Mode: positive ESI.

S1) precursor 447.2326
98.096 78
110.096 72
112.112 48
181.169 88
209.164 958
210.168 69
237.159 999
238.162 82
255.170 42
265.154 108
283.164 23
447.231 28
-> Ranked ion formulas (unconfirmed): C20H35N2O9+ (85% of fragment height). Assuming C20H35N2O9+: assigned ions: 265.154 C14H21N2O3+, 255.170 C13H23N2O3+, 237.159 C13H21N2O2+, 209.164 C12H21N2O+, 181.169 C11H21N2+, 112.112 C7H14N+, 110.096 C7H12N+, 98.096 C6H12N+. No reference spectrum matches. RT 3.6 min.

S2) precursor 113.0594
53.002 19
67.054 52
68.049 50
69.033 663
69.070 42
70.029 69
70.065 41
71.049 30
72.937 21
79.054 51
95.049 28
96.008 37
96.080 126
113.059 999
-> Tentatively (Hydroxyethyl)methacrylate, C=C(C)C(=O)OCCO (C6H10O3, [M+H-H2O]+). RT 3.6 min.
Peak formulas, by exact mass: 113.059: C6H9O2+ precursor; 95.049: C6H7O+ (H2O lost); 71.049: C4H7O+ (C2H2O lost); 69.070: C5H9+ (CO2 lost); 69.033: C4H5O+ (C2H4O lost); 67.054: C5H7+ (CH2O2 lost)
Candidates for C6H10O3 [M+H-H2O]+, with the chance of each: (Hydroxyethyl)methacrylate, C=C(C)C(=O)OCCO 67%; not listed 33%

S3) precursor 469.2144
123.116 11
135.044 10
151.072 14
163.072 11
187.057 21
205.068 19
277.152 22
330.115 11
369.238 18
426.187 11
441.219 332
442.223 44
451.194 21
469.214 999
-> Ion formula probably C20H34N2NaO9+. RT 3.6 min.
Peak formulas, by exact mass: 469.214: C20H34N2NaO9+ precursor; 441.219: C19H34N2NaO8+ (CO lost); 277.152: C13H22N2NaO3+; 205.068: C6H14NaO6+; 187.057: C6H12NaO5+; 151.072: C7H12NaO2+

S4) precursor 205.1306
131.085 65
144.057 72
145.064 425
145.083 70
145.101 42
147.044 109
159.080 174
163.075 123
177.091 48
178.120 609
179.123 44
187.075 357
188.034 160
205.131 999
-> Ion formula probably C10H18N2NaO+. This scan alone may not settle the call. RT 3.6 min.

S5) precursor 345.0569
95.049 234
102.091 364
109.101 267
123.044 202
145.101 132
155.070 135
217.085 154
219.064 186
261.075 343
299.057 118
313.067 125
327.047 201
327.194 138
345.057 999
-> Likely formula C15H14O8 ([M+Na]+, ion C15H14NaO8+). RT 3.6 min.
Peak formulas, by exact mass: 345.057: C15H14NaO8+ precursor; 327.047: C15H12NaO7+ (H2O lost); 261.075: C14H13O5+ (CHNaO3 lost); 219.064: C12H11O4+; 217.085: C13H13O3+; 155.070: C8H11O3+; 145.101: C11H13+; 123.044: C7H7O2+; 95.049: C6H7O+

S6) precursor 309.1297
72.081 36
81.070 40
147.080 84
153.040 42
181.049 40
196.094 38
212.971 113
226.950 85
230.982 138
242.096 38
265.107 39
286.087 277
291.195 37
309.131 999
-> Ion formula probably C14H22NaO6+. This spectrum alone may not be enough to confirm it. RT 3.6 min.

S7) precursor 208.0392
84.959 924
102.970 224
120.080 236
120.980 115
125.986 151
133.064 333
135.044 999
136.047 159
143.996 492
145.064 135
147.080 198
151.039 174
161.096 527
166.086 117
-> Likely calcium adduct ion: CaC7H10N3O2+. RT 3.6 min.

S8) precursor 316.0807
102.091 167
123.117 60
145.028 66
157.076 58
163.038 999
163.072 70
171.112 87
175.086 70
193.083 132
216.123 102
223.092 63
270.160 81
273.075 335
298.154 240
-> Ion formula probably C16H14NO6+. RT 3.6 min.
Peak formulas, by exact mass: 273.075: C15H13O5+ (HNCO lost); 163.038: C9H7O3+; 145.028: C9H5O2+

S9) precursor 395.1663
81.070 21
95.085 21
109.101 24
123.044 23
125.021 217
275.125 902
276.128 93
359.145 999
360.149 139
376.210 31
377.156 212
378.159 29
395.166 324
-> Likely formula C18H28O8 ([M+Na]+, ion C18H28NaO8+). RT 3.6 min.
Peak formulas, by exact mass: 395.166: C18H28NaO8+ precursor; 377.156: C18H26NaO7+ (H2O lost); 275.125: C14H20NaO4+; 125.021: C4H6NaO3+

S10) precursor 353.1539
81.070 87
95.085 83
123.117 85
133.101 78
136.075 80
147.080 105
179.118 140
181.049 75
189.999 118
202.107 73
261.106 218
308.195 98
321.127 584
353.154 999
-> Ion formula probably C12H22N6NaO5+. This ion alone may not settle the call. RT 3.6 min.
Peak formulas, by exact mass: 353.154: C12H22N6NaO5+ precursor; 321.127: C11H18N6NaO4+ (CH4O lost); 261.106: C9H14N6NaO2+ (C3H8O3 lost); 179.118: C10H15N2O+; 136.075: C8H10NO+; 95.085: C7H11+; 81.070: C6H9+

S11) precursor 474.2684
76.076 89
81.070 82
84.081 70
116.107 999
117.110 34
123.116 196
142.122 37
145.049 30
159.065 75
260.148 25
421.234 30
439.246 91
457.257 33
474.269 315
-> Ion formula probably C23H40NO9+. RT 3.7 min.
Peak formulas, by exact mass: 474.269: C23H40NO9+ precursor; 159.065: C7H11O4+; 123.116: C9H15+; 116.107: C6H14NO+; 84.081: C5H10N+; 81.070: C6H9+; 76.076: C3H10NO+

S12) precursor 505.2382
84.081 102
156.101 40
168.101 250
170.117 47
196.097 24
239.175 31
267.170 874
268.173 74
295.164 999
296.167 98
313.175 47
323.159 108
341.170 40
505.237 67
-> Ranked ion formulas (unconfirmed): C23H41N2O6S2+ (95% of fragment height). The first would be C23H40N2O6S2 as [M+H]+. Assuming C23H41N2O6S2+: fragments: 295.164 C15H23N2O4+, 267.170 C14H23N2O3+, 170.117 C9H16NO2+, 168.101 C9H14NO2+, 156.101 C8H14NO2+, 84.081 C5H10N+. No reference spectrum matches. RT 3.7 min.

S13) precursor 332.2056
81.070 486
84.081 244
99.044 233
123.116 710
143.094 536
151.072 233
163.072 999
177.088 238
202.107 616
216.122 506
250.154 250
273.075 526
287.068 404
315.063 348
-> Ion formula probably C16H30NO6+. This scan alone may not settle the call. RT 3.7 min.
Peak formulas, by exact mass: 216.122: C10H18NO4+; 202.107: C9H16NO4+; 123.116: C9H15+; 99.044: C5H7O2+; 81.070: C6H9+

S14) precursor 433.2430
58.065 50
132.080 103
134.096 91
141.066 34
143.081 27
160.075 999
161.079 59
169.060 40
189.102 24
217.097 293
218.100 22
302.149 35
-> Ion formula probably C22H33N4O5+. RT 3.7 min.
Peak formulas, by exact mass: 217.097: C12H13N2O2+; 160.075: C10H10NO+; 134.096: C9H12N+; 132.080: C9H10N+; 58.065: C3H8N+
Candidates for C22H32N4O5 [M+H]+, with the chance of each: CC(C)CC1NC(=O)C(C)N(C)C(=O)CNC(=O)C(C(O)c2ccccc2)N(C)C1=O 22%; not listed 78%

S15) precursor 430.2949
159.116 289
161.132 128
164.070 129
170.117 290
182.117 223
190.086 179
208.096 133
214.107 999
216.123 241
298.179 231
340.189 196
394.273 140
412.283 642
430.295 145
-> Tentatively CCC(C)c1c(O)c(C(=O)C2C3C(C)CC(C)CC3C=CC2C2(C)OC2C)c(O)n1C or a related isomer (C26H39NO4, [M+H]+). RT 3.7 min.
Peak formulas, by exact mass: 430.295: C26H40NO4+ precursor; 412.283: C26H38NO3+ (H2O lost); 394.273: C26H36NO2+ (2 H2O lost); 298.179: C19H24NO2+; 216.123: C10H18NO4+; 214.107: C10H16NO4+; 208.096: C11H14NO3+; 190.086: C11H12NO2+; 182.117: C10H16NO2+; 170.117: C9H16NO2+; 164.070: C9H10NO2+; 161.132: C12H17+; 159.116: C12H15+
Candidates for C26H39NO4 [M+H]+, with the chance of each: CCC(C)c1c(O)c(C(=O)C2C3C(C)CC(C)CC3C=CC2C2(C)OC2C)c(O)n1C 21%; C=C(C(C)O)C1C=CC2CC(C)CC(C)C2C1C(O)=C1C(=O)C(C(C)CC)N(C)C1=O 6%; CC1=CC2CC(C)CC(C)C2C(C(=O)C2=C(O)C(C(C)C)N(C)C2=O)C1C1(C)OC1C 3%; not listed 70%

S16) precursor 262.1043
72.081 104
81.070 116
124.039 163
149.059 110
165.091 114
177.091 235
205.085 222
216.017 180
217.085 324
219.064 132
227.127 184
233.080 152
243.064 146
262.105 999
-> Likely formula C12H17NO4 ([M+Na]+, ion C12H17NNaO4+). This scan alone may not settle the call. RT 3.7 min.
Peak formulas, by exact mass: 262.105: C12H17NNaO4+ precursor; 205.085: C12H13O3+ (H4NNaO lost); 177.091: C11H13O2+ (CH4NNaO2 lost); 165.091: C10H13O2+ (C2H4NNaO2 lost); 149.059: C9H9O2+; 124.039: C6H6NO2+; 81.070: C6H9+; 72.081: C4H10N+
Candidates for C12H17NO4 [M+Na]+, with the chance of each: Dihydroisoflavipucine, Cc1cc2c(c(=O)[nH]1)OC(C(O)CC(C)C)O2 14%; not listed 86%

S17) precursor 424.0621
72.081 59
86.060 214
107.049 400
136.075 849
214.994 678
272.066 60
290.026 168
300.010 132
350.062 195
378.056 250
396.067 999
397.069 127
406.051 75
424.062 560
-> Likely formula C17H17N3O6S2 ([M+H]+, ion C17H18N3O6S2+). RT 3.8 min.
Peak formulas, by exact mass: 424.062: C17H18N3O6S2+ precursor; 406.051: C17H16N3O5S2+ (H2O lost); 396.067: C16H18N3O5S2+ (CO lost); 378.056: C16H16N3O4S2+ (CH2O2 lost); 350.062: C15H16N3O3S2+ (C2H2O3 lost); 300.010: C10H10N3O4S2+; 290.026: C9H12N3O4S2+; 272.066: C13H10N3O4+; 136.075: C8H10NO+; 107.049: C7H7O+; 86.060: C4H8NO+; 72.081: C4H10N+

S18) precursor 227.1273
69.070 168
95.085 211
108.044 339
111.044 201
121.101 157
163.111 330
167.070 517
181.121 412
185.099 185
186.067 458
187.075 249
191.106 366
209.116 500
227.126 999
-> Mass differences fit H2O to 209.116, 2 H2O to 191.106, CH2O2 to 181.121, CH2O2 + H2O to 163.111. Fragments with one fitting formula: 163.111 C11H15O+, 111.044 C6H7O2+, 95.085 C7H11+, 69.070 C5H9+. No formula scored well. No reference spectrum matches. RT 3.8 min.

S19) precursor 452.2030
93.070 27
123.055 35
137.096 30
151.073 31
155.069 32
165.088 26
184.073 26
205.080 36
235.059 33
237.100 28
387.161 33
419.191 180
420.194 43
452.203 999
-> Ion formula probably C24H31NNaO6+. This scan alone may not settle the call. RT 3.8 min.

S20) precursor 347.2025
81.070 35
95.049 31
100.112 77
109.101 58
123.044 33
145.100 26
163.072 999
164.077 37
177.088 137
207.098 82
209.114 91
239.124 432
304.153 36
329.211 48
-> Tentatively COCNc1nc(N(COC)COC)nc(N(COC)COC)n1 (C13H26N6O5, [M+H]+). Class: Triazines. RT 3.8 min.
Peak formulas, by exact mass: 177.088: C7H9N6+; 163.072: C6H7N6+; 109.101: C8H13+; 100.112: C6H14N+
Candidates for C13H26N6O5 [M+H]+, with the chance of each: COCNc1nc(N(COC)COC)nc(N(COC)COC)n1 66%; not listed 34%

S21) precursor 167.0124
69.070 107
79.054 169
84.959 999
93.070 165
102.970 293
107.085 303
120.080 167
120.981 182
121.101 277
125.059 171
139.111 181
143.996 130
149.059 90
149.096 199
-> Likely inorganic or metal-containing ion. This scan alone may not settle the call. RT 3.8 min.

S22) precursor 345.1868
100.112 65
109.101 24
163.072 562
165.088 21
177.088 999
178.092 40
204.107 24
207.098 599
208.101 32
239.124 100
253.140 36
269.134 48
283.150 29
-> Fragments with one fitting formula: 100.112 C6H14N+. No formula scored well. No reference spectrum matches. RT 3.8 min.

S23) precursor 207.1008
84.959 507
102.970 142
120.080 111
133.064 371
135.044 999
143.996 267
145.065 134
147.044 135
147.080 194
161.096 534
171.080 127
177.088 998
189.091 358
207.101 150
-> Mass differences fit H2O to 189.091, 2 H2O to 171.080, CH2O2 to 161.096, C2H4O2 to 147.080. No formula scored well. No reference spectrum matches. RT 3.9 min.

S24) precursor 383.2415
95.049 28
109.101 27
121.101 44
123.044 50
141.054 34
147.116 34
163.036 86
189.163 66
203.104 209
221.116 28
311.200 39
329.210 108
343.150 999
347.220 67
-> Likely formula C21H34O6 ([M+H]+, ion C21H35O6+). Much of the strong signal is not assigned to this ion. RT 3.9 min.

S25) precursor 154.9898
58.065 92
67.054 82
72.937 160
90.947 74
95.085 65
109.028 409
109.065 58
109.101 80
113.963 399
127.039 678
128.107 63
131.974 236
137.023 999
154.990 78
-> Likely iron adduct ion: FeC4H7N2O+. This scan alone may not settle the call. RT 3.9 min.

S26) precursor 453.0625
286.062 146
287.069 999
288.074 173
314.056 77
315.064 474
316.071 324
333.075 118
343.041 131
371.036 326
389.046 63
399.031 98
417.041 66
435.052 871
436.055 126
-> Likely formula C23H16O8S ([M+H]+, ion C23H17O8S+). RT 3.9 min.
Peak formulas, by exact mass: 435.052: C23H15O7S+ (H2O lost); 417.041: C23H13O6S+ (2 H2O lost); 389.046: C22H13O5S+ (CH2O2 + H2O lost); 343.041: C21H11O3S+; 333.075: C20H13O5+; 316.071: C20H12O4+•; 315.064: C20H11O4+; 287.069: C19H11O3+; 286.062: C19H10O3+•

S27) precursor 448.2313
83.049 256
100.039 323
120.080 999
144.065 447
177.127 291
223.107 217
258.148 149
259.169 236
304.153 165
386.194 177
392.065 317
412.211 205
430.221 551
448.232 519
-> The ion is C24H34NO7+. This scan alone may not settle the call. RT 3.9 min.
Peak formulas, by exact mass: 448.232: C24H34NO7+ precursor; 430.221: C24H32NO6+ (H2O lost); 412.211: C24H30NO5+ (2 H2O lost); 386.194: C22H28NO5+ (C2H6O2 lost); 304.153: C17H22NO4+; 259.169: C17H23O2+; 258.148: C16H20NO2+; 177.127: C12H17O+; 144.065: C6H10NO3+; 120.080: C8H10N+; 100.039: C4H6NO2+; 83.049: C5H7O+

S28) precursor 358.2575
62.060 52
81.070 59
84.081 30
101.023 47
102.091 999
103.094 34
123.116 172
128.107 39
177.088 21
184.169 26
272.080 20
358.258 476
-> Ion formula probably C19H36NO5+. RT 3.9 min.
Peak formulas, by exact mass: 358.258: C19H36NO5+ precursor; 123.116: C9H15+; 102.091: C5H12NO+; 101.023: C4H5O3+; 81.070: C6H9+; 62.060: C2H8NO+
Candidates for C19H35NO5 [M+H]+, with the chance of each: CCCCOC(=O)CCC(=O)OC1CC(C)(C)N(CCO)C(C)(C)C1 (in silico) 12%; not listed 88%

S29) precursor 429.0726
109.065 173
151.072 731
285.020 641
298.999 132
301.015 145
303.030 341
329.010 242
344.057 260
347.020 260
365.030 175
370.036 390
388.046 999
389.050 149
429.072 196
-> Ion formula probably C20H17N2O7S+. This scan alone may not settle the call. RT 3.9 min.
Peak formulas, by exact mass: 429.072: C20H17N2O7S+ precursor; 388.046: C18H14NO7S+ (C2H3N lost); 370.036: C18H12NO6S+ (C2H5NO lost); 347.020: C16H11O7S+ (C4H6N2 lost); 344.057: C17H14NO5S+ (C3H3NO2 lost); 329.010: C16H9O6S+; 303.030: C15H11O5S+; 285.020: C15H9O4S+; 109.065: C7H9O+

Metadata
Organism or sample type: Alternaria
Acquired on: Q Exactive
Preparation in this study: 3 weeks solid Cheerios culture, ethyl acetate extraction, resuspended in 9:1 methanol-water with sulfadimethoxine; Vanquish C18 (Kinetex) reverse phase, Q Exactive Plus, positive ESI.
Material: fungal culture extract
Extract: ethyl acetate
Method: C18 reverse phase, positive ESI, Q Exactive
Time: 3 weeks
Project: Chemical and Genetic Fungal Diversity
Tags: LCMS, ALTERNARIA
Repository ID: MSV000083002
